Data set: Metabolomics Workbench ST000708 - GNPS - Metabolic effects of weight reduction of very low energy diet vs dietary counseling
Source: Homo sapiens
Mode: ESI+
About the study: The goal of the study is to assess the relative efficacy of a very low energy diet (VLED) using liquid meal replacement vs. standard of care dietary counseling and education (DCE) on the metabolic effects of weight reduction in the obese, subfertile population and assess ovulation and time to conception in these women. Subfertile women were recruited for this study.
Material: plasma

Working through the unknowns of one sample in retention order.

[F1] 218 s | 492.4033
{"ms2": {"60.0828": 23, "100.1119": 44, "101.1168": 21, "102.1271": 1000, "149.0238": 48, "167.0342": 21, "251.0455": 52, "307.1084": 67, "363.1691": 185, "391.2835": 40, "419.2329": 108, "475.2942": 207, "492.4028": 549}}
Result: Low-mass fragments fit 102.1271 C6H16N+. Ranked ion formulas (unconfirmed): C30H54NO4+ 0.26. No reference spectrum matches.

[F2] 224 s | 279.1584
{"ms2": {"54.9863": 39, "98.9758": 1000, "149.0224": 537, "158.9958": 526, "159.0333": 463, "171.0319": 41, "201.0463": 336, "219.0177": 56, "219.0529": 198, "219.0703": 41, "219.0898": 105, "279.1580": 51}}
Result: Probably not a sample metabolite as such: calcium adduct ion, CaC10H27N2O4+. Estimated probability 0.73.

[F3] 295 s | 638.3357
{"ms2": {"223.0506": 40, "279.1117": 40, "335.1730": [59, "C12H33O6P2+"], "453.1172": 67, "509.1849": [249, "C25H35O7P2+"], "565.2466": [179, "C29H43O7P2+ (C4H11N lost)"], "621.3075": [1000, "C33H51O7P2+ (NH3 lost)"], "638.3367": [226, "C33H54NO7P2+ (precursor)"]}}
Result: Ion formula probably C33H54NO7P2+. Estimated probability 0.59.
Ranked candidates for C33H50O7P2 [M+NH4]+: CC(C)(C)c1ccc(OP2OCC3(CO2)COP(=O)(Oc2ccc(C(C)(C)C)cc2C(C)(C)C)OC3)c(C(C)(C)C)c1 (0.39); not listed (0.61)

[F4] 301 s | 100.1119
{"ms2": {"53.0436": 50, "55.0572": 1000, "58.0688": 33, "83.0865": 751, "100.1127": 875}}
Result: The ion is C6H14N+. A better scan would help confirm this.

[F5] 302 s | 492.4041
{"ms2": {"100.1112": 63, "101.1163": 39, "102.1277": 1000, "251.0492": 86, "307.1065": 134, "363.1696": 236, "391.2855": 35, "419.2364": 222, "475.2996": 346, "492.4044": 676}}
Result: Low-mass fragments fit 102.1277 C6H16N+, 100.1112 C6H14N+. Formula: undetermined. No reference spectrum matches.

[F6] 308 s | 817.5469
{"ms2": {"163.1111": [47, "C11H15O+"], "179.1063": [73, "C11H15O2+"], "219.1730": 218, "235.1763": 13, "308.1246": [19, "C14H18N3O5+"], "346.1737": 27, "364.1893": [51, "C23H26NO3+"], "413.2622": 11, "470.2254": [127, "C25H32N3O6+"], "475.2578": 10, "503.3057": 11, "526.2945": [119, "C34H40NO4+"], "576.2687": [42, "C32H38N3O7+"], "582.3578": [47, "C38H48NO4+"], "632.3317": [111, "C36H46N3O7+"], "645.4748": 13, "670.3823": 11, "688.3955": [463, "C40H54N3O7+"], "744.4634": 206, "757.5629": 14, "800.5199": [193, "C48H70N3O7+ (NH3 lost)"], "817.5464": [1000, "C48H73N4O7+ (precursor)"]}}
Result: Ion formula probably C48H73N4O7+. A better scan would help confirm this. Estimated probability 0.66.

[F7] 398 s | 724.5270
{"ms2": {"119.0854": 22, "133.1008": 22, "171.1161": 20, "203.1784": [70, "C15H23+"], "266.2834": [75, "C18H36N+"], "269.2256": [61, "C20H29+"], "279.2677": [69, "C19H35O+"], "330.2790": 26, "361.2728": [1000, "C23H37O3+"], "364.2603": [776, "C18H39NO4P+"], "438.2968": [44, "C21H45NO6P+"], "484.2810": [133, "C25H43NO6P+"], "583.5073": [474, "C39H67O3+"], "706.5151": [84, "C41H73NO6P+ (H2O lost)"], "722.2118": 30, "724.5254": [826, "C41H75NO7P+ (precursor)"]}}
Result: Tentatively the lipid PE O-36:5 (C41H74NO7P, [M+H]+). Estimated probability 0.59.

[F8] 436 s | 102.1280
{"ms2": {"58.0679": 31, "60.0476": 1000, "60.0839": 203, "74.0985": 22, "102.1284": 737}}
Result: Ion formula probably C6H16N+. Some main peaks are unassigned, so the spectrum may be mixed.

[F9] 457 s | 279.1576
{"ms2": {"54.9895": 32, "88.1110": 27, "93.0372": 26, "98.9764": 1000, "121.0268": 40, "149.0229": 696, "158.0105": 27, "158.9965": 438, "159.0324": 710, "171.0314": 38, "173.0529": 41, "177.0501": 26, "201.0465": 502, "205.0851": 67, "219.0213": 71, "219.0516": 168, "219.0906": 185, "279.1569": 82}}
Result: Probably not a sample metabolite as such: calcium adduct ion, CaC10H27N2O4+. Estimated probability 0.73.

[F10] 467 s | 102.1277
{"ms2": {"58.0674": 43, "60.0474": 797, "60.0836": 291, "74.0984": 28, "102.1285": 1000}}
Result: Ion formula probably C6H16N+. Some main peaks are unassigned, so the spectrum may be mixed.

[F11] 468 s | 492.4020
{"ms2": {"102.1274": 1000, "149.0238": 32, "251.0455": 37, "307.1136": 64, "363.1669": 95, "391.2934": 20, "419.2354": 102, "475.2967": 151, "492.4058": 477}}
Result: Low-mass fragments fit 102.1274 C6H16N+. Ranked ion formulas (unconfirmed): C30H54NO4+ 0.12. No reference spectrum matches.

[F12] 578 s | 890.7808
{"ms2": {"279.2298": [23, "C18H31O2+"], "339.2932": 10, "545.4540": [79, "C35H61O4+"], "573.4860": [22, "C37H65O4+"], "575.5038": [40, "C37H67O4+"], "577.5168": [269, "C37H69O4+"], "589.4794": [34, "C37H65O5+"], "591.4987": [439, "C37H67O5+"], "593.4547": 11, "601.5178": 14, "603.5345": [42, "C39H71O4+"], "617.5137": [484, "C39H69O5+"], "619.5261": [24, "C39H71O5+"], "647.5084": 12, "805.6243": 13, "873.7548": [433, "C55H101O7+ (NH3 lost)"], "890.7769": [1000, "C55H104NO7+ (precursor)"]}}
Result: Ion formula probably C55H104NO7+.

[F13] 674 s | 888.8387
{"ms2": {"268.2954": 22, "575.5021": [131, "C37H67O4+"], "603.5360": [1000, "C39H71O4+"], "605.5544": 87, "631.5674": [410, "C41H75O4+"], "869.7762": 56, "869.7947": 45, "871.7972": 25, "888.8346": [898, "C57H110NO5+ (precursor)"]}}
Result: Ion formula probably C57H110NO5+.

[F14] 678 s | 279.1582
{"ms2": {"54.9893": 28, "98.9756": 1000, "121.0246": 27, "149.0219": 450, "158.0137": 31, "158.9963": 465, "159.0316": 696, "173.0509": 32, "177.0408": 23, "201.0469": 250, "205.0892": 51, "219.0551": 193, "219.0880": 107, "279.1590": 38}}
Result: Probably not a sample metabolite as such: calcium adduct ion, CaC10H27N2O4+. Estimated probability 0.73.

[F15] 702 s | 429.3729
{"ms2": {"57.0757": 7, "88.1137": 6, "102.1283": 12, "137.0997": 11, "149.0964": [30, "C10H13O+"], "161.1323": [9, "C12H17+"], "163.1111": [42, "C11H15O+"], "165.0905": [198, "C10H13O2+"], "173.0950": 7, "175.1084": 10, "177.0859": 13, "177.0970": 16, "177.1214": 7, "191.1083": 32, "205.1193": 38, "215.1442": 7, "219.1389": [28, "C14H19O2+"], "247.1702": [9, "C16H23O2+"], "275.1907": 7, "289.2171": [14, "C19H29O2+"], "317.2462": [10, "C21H33O2+"], "373.3084": [20, "C25H41O2+ (C4H8 lost)"], "383.3257": 40, "383.3678": [12, "C28H47+ (CH2O2 lost)"], "401.3439": 24, "411.3514": 17, "411.3789": 7, "429.3734": [1000, "C29H49O2+ (precursor)"]}}
Result: The ion is C29H49O2+. A better scan would help confirm this. Estimated probability 0.96.
Ranked candidates for C29H48O2 [M+H]+: Cc1c(C)c2c(c(C)c1O)CCC(C)(C=CCC(C)CCCC(C)CCCC(C)C)O2 (0.23); not listed (0.77)

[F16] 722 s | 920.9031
{"ms2": {"240.2677": 31, "551.5083": 43, "579.5292": 25, "635.5977": [194, "C41H79O4+"], "663.6292": [1000, "C43H83O4+"], "920.9006": [475, "C59H118NO5+ (precursor)"]}}
Result: Ion formula probably C59H118NO5+.

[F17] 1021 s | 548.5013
{"ms2": {"102.1283": 25, "107.0490": [211, "C7H7O+"], "149.0595": [391, "C9H9O2+"], "163.1114": [51, "C11H15O+"], "167.0704": [199, "C9H11O3+"], "205.1184": 33, "219.1732": [42, "C15H23O+"], "273.1734": 49, "313.2469": 37, "317.1060": 62, "401.2206": 38, "419.3512": [840, "C27H47O3+"], "475.4150": [1000, "C31H55O3+ (C4H11N lost)"], "489.2566": 117, "531.3526": 44, "531.4754": [119, "C35H63O3+ (NH3 lost)"], "548.5063": [797, "C35H66NO3+ (precursor)"]}}
Result: Likely Irganox 1076, CCCCCCCCCCCCCCCCCCOC(=O)CCc1cc(C(C)(C)C)c(O)c(C(C)(C)C)c1 or a close isomer (C35H62O3, [M+NH4]+). Estimated probability 0.87.
Ranked candidates for C35H62O3 [M+NH4]+: Irganox 1076, CCCCCCCCCCCCCCCCCCOC(=O)CCc1cc(C(C)(C)C)c(O)c(C(C)(C)C)c1 (0.39); octadecyl 3-(2,3-ditert-butyl-4-hydroxyphenyl)propanoate, CCCCCCCCCCCCCCCCCCOC(=O)CCc1ccc(O)c(C(C)(C)C)c1C(C)(C)C (0.03); not listed (0.58)

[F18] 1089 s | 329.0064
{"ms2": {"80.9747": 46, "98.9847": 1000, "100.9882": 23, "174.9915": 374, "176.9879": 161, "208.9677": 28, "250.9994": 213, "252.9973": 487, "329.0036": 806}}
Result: Ranked ion formulas (unconfirmed): C9H12N2NaO6P2+ 0.12. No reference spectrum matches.

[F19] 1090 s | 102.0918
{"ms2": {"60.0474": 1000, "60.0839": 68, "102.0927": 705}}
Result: Ion formula probably C5H12NO+. Some main peaks are unassigned, so the spectrum may be mixed.
